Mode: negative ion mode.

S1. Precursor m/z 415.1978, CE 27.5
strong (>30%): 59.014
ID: Tentative formulas, best first: C20H31O9-, score 0.63. Small ions: 59.014 C2H3O2-.

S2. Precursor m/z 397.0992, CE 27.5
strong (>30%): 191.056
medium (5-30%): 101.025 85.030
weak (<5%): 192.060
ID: Small ions: 101.025 C4H5O3-, 85.030 C4H5O2-.

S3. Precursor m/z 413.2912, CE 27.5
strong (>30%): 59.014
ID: Composition C23H41O6-; not identified further. (p = 0.98).
Annotated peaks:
- 59.014: C2H3O2-

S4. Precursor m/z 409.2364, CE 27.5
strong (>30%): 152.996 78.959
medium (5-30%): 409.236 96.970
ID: Probably LPA 16:0, C19H39O7P, as [M-H]-. (p = 0.84).
Annotated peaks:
- 409.236: precursor
- 152.996: C3H6O5P-
- 96.970: H2O4P-
- 78.959: O3P-

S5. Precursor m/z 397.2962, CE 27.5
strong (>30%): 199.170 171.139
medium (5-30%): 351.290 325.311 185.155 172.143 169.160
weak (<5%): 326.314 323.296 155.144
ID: Ion formula probably C23H41O5-. (p = 0.83).
Annotated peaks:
- 351.290: C22H39O3- (CH2O2 lost)
- 325.311: C21H41O2- (C2O3 lost)
- 323.296: C21H39O2- (C2H2O3 lost)
- 199.170: C12H23O2-
- 185.155: C11H21O2-
- 171.139: C10H19O2-
- 169.160: C11H21O-
- 155.144: C10H19O-

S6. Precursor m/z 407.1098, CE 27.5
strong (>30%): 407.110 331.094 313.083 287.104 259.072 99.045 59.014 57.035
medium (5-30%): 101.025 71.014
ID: Ion C18H19N2O9-, likely [M-H]- of C18H20N2O9; structure open. (p = 0.90).
Annotated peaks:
- 407.110: precursor
- 331.094: C16H15N2O6- (C2H4O3 lost)
- 313.083: C16H13N2O5- (C2H6O4 lost)
- 287.104: C15H15N2O4-
- 259.072: C13H11N2O4-
- 101.025: C4H5O3-
- 99.045: C5H7O2-
- 71.014: C3H3O2-
- 59.014: C2H3O2-
- 57.035: C3H5O-

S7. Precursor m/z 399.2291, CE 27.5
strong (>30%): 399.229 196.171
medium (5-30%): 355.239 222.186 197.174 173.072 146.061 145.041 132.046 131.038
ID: Ion formula probably C23H31N2O4-. (p = 0.59).
Annotated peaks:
- 399.229: precursor
- 355.239: C22H31N2O2- (CO2 lost)
- 222.186: C14H24NO-
- 196.171: C12H22NO-
- 173.072: C10H9N2O-
- 146.061: C9H8NO-
- 145.041: C8H5N2O-
- 132.046: C8H6NO-
- 131.038: C8H5NO-•

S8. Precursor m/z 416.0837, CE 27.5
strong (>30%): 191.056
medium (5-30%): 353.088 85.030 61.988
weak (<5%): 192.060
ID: Ion formula probably C16H18NO12-. (p = 0.78).
Annotated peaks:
- 191.056: C7H11O6-
- 85.030: C4H5O2-

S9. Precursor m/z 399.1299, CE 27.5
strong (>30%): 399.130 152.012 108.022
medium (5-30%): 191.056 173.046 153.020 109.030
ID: [M-H]- of C18H24O10; a weak lead is CC(C)CC(=O)OCC1OC(Oc2cc(C(=O)O)ccc2O)C(O)C(O)C1O or something close to it. (p = 0.50).
Annotated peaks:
- 399.130: precursor
- 191.056: C7H11O6-
- 173.046: C7H9O5-
- 153.020: C7H5O4-
- 152.012: C7H4O4-•
- 109.030: C6H5O2-
- 108.022: C6H4O2-•
Candidates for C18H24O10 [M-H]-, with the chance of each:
- CC(C)CC(=O)OCC1OC(Oc2cc(C(=O)O)ccc2O)C(O)C(O)C1O, p=21%
- none of these, p=79%

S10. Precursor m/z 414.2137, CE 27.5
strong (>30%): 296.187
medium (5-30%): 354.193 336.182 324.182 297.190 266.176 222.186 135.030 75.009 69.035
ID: Tentative formulas, best first: C20H32NO8-, score 0.67. The first would be C20H33NO8 as [M-H]-. If C20H32NO8-: fragment formulas: 354.193 C18H28NO6-, 336.182 C18H26NO5-, 324.182 C17H26NO5-, 296.187 C16H26NO4-, 266.176 C15H24NO3-, 222.186 C14H24NO-, 135.030 C4H7O5-, 75.009 C2H3O3-, 69.035 C4H5O-.

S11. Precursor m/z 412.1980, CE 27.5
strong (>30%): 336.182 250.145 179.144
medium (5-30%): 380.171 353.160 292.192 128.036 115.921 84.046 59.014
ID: Tentative formulas, best first: C20H30NO8-, score 0.45. Small ions: 128.036 C5H6NO3-, 84.046 C4H6NO-, 59.014 C2H3O2-.

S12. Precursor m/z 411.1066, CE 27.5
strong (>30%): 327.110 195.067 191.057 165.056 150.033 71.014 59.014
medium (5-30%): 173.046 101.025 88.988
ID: Ion formula probably C16H24ClO10-. (p = 0.51).
Annotated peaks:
- 327.110: C15H19O8- (CH5ClO2 lost)
- 195.067: C10H11O4-
- 191.057: C7H11O6-
- 173.046: C7H9O5-
- 165.056: C9H9O3-
- 150.033: C8H6O3-•
- 101.025: C4H5O3-
- 88.988: C2HO4-
- 71.014: C3H3O2-
- 59.014: C2H3O2-

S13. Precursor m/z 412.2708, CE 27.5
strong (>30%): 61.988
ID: Ion formula probably C22H38NO6-. (p = 0.62).

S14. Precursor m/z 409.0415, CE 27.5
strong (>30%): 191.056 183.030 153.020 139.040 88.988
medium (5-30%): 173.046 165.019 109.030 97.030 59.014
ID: Ion formula probably C17H13O12-. (p = 0.57).
Annotated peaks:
- 183.030: C8H7O5-
- 165.019: C8H5O4-
- 153.020: C7H5O4-
- 139.040: C7H7O3-
- 109.030: C6H5O2-
- 97.030: C5H5O2-
- 88.988: C2HO4-
- 59.014: C2H3O2-

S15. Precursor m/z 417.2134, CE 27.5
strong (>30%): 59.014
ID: Ion formula probably C20H33O9-. (p = 0.66).
Annotated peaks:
- 59.014: C2H3O2-

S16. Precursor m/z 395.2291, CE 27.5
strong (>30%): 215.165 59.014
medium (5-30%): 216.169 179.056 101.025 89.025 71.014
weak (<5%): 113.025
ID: Tentative formulas, best first: C18H35O9-, score 0.75; C19H31N4O5-, score 0.16. The first would be C16H32O7 as [M+CH3COO]-. If C18H35O9-: main product ions: 215.165 C12H23O3-, 179.056 C6H11O6-, 113.025 C5H5O3-, 101.025 C4H5O3-, 89.025 C3H5O3-, 71.014 C3H3O2-, 59.014 C2H3O2-. Neutral losses: C6H12O6 to 215.165.

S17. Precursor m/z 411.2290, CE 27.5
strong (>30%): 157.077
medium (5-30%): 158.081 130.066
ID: Small ions: 157.077 C10H9N2-, 130.066 C9H8N-.

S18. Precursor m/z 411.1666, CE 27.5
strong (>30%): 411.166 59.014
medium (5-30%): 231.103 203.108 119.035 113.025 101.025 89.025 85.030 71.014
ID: Ion C20H27O9-, likely [M-H]- of C20H28O9; structure open. (p = 0.84).
Annotated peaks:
- 411.166: precursor
- 231.103: C14H15O3-
- 203.108: C13H15O2-
- 119.035: C4H7O4-
- 113.025: C5H5O3-
- 101.025: C4H5O3-
- 89.025: C3H5O3-
- 85.030: C4H5O2-
- 71.014: C3H3O2-
- 59.014: C2H3O2-

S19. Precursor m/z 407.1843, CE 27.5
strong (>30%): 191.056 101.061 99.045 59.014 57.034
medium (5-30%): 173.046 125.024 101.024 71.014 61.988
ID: Tentative formulas, best first: C17H31N2O7S-, score 0.17. Small ions: 173.046 C7H9O5-, 125.024 C6H5O3-, 101.061 C5H9O2-, 101.024 C4H5O3-, 99.045 C5H7O2-, 71.014 C3H3O2-, 59.014 C2H3O2-, 57.034 C3H5O-.

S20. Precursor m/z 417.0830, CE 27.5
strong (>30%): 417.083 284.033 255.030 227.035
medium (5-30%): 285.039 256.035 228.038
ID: [M-H]- of C20H18O10; probably Juglanin, O=c1c(OC2OC(CO)C(O)C2O)c(-c2ccc(O)cc2)oc2cc(O)cc(O)c12 or a near isomer. (p = 0.85).
Annotated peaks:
- 417.083: precursor
- 284.033: C15H8O6-•
- 227.035: C13H7O4-
Candidates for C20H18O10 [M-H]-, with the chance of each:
- Juglanin, O=c1c(OC2OC(CO)C(O)C2O)c(-c2ccc(O)cc2)oc2cc(O)cc(O)c12, p=20%
- Kaempferol-3-O-arabinoside, O=c1c(OC2OCC(O)C(O)C2O)c(-c2ccc(O)cc2)oc2cc(O)cc(O)c12, p=14%
- none of these, p=66%

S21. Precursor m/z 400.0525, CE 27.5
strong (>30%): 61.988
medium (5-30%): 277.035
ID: Ion formula probably C15H14NO12-. (p = 0.57).
Annotated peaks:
- 277.035: C13H9O7-

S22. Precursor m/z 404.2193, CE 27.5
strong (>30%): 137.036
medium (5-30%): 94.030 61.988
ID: Tentative formulas, best first: C21H30N3O5-, score 0.22. Small ions: 94.030 C5H4NO-.

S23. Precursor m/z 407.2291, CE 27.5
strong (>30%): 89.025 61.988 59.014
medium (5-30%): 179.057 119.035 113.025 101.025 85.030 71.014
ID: Tentative formulas, best first: C20H31N4O5-, score 0.45. Small ions: 119.035 C4H7O4-, 113.025 C5H5O3-, 101.025 C4H5O3-, 89.025 C3H5O3-, 85.030 C4H5O2-, 71.014 C3H3O2-, 59.014 C2H3O2-. Possible markers: 89.025 (lactate).

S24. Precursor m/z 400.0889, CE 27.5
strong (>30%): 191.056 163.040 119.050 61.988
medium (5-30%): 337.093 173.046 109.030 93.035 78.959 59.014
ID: Tentative formulas, best first: C16H18NO11-, score 0.72. If C16H18NO11-: assigned ions: 191.056 C7H11O6-, 173.046 C7H9O5-, 163.040 C9H7O3-, 119.050 C8H7O-, 109.030 C6H5O2-, 93.035 C6H5O-, 59.014 C2H3O2-.

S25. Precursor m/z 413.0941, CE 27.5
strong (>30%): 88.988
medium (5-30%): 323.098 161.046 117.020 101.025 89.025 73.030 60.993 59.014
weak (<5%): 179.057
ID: Ion formula probably C14H21O14-. (p = 0.58).
Annotated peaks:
- 323.098: C12H19O10- (C2H2O4 lost)
- 179.057: C6H11O6-
- 161.046: C6H9O5-
- 117.020: C4H5O4-
- 101.025: C4H5O3-
- 89.025: C3H5O3-
- 88.988: C2HO4-
- 73.030: C3H5O2-
- 60.993: CHO3-
- 59.014: C2H3O2-
Candidates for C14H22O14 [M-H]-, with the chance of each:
- O=C(OCC1OC(OC2C(CO)OC(O)C(O)C2O)C(O)C(O)C1O)C1OO1, p=14%
- O=C(OC1C(O)C(CO)OC(OC2C(CO)OC(O)C(O)C2O)C1O)C1OO1, p=4%
- none of these, p=82%

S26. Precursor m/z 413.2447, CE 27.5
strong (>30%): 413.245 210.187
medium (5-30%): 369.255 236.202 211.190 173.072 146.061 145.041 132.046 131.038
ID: Ion formula probably C24H33N2O4-. (p = 0.69).
Annotated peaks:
- 413.245: precursor
- 369.255: C23H33N2O2- (CO2 lost)
- 236.202: C15H26NO-
- 210.187: C13H24NO-
- 173.072: C10H9N2O-
- 146.061: C9H8NO-
- 145.041: C8H5N2O-
- 132.046: C8H6NO-
- 131.038: C8H5NO-•

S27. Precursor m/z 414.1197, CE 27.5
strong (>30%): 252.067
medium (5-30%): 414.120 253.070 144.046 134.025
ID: Tentative formulas, best first: C22H24NO3S2-, score 0.40. Neutral losses: C6H10O5 to 252.067.

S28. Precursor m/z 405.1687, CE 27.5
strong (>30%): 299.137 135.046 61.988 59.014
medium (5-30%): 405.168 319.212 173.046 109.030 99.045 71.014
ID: Small ions: 109.030 C6H5O2-, 99.045 C5H7O2-, 71.014 C3H3O2-, 59.014 C2H3O2-.

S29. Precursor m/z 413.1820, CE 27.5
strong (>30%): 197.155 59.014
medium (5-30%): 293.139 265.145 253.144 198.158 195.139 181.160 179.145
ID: Tentative formulas, best first: C20H29O9-, score 0.57; C21H25N4O5-, score 0.42. The first would be C20H30O9 as [M-H]-. If C20H29O9-: fragment formulas: 293.139 C16H21O5-, 265.145 C15H21O4-, 253.144 C14H21O4-, 197.155 C12H21O2-, 195.139 C12H19O2-, 181.160 C12H21O-, 179.145 C12H19O-, 59.014 C2H3O2-.

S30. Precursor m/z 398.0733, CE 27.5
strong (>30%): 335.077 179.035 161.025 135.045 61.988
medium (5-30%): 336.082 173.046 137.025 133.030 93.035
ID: Composition C16H16NO11-; not identified further. Likely class: Organooxygen compounds. (p = 0.96).
Annotated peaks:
- 179.035: C9H7O4-
- 173.046: C7H9O5-
- 161.025: C9H5O3-
- 137.025: C7H5O3-
- 135.045: C8H7O2-
- 133.030: C8H5O2-
- 93.035: C6H5O-

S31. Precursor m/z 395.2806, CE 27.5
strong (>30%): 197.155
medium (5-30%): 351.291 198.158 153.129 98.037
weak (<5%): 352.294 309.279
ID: Ion formula probably C23H39O5-. (p = 0.61).
Annotated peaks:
- 351.291: C22H39O3- (CO2 lost)
- 309.279: C20H37O2- (C3H2O3 lost)
- 197.155: C12H21O2-
- 153.129: C10H17O-

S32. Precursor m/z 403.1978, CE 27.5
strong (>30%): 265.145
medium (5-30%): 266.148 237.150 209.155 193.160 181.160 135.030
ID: Tentative formulas, best first: C19H31O9-, score 0.70; C20H27N4O5-, score 0.15. If C19H31O9-: fragments: 265.145 C15H21O4-, 237.150 C14H21O3-, 209.155 C13H21O2-, 193.160 C13H21O-, 181.160 C12H21O-, 135.030 C4H7O5-.

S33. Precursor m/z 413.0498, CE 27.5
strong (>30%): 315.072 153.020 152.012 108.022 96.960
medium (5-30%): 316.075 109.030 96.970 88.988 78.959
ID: Tentative formulas, best first: C14H14N4O9P-, score 0.22. Small ions: 109.030 C6H5O2-.

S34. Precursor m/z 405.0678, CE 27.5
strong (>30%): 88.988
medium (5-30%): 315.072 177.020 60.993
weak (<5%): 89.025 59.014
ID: Ion formula probably C15H17O13-. (p = 0.51).
Annotated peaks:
- 315.072: C13H15O9- (C2H2O4 lost)
- 177.020: C9H5O4-
- 89.025: C3H5O3-
- 88.988: C2HO4-
- 60.993: CHO3-
- 59.014: C2H3O2-

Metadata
Study organism: Houttuynia cordata
Mass spectrometer: Q Exactive
Study: Reference metabolome of Houttuynia cordata, several tissues, redundant spectra removed
